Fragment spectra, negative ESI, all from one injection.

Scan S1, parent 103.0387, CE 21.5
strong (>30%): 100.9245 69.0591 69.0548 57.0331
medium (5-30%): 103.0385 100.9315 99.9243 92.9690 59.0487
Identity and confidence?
Precursor loses CH2O2 to 57.0331. No formula scored well. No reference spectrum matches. The spectrum may be mixed. Eluted at 20.5 min.

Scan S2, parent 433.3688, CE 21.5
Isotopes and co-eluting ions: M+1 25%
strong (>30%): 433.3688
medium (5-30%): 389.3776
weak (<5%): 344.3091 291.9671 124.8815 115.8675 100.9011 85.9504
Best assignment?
Precursor loses CO2 to 389.3776. Tentative composition C28H49O3-. Eluted at 20.5 min.

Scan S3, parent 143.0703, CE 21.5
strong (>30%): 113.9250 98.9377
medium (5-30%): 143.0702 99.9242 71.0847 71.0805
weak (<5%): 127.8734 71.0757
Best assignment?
Reads as inorganic or metal-containing ion. The spectrum may be mixed. Eluted at 20.5 min.

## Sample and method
Organism or sample type: Solanum lycopersicum
Mass spectrometer: Thermo Q Exactive Plus Orbitrap
Study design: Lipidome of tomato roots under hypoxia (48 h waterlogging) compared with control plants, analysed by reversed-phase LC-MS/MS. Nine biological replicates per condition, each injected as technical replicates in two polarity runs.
Sample: strain: Moneymaker; extract: isopropanol/chloroform/methanol lipid extraction; treatment: hypoxia (48 h waterlogging); material: roots; method: C30 reversed phase, negative mode
Dataset: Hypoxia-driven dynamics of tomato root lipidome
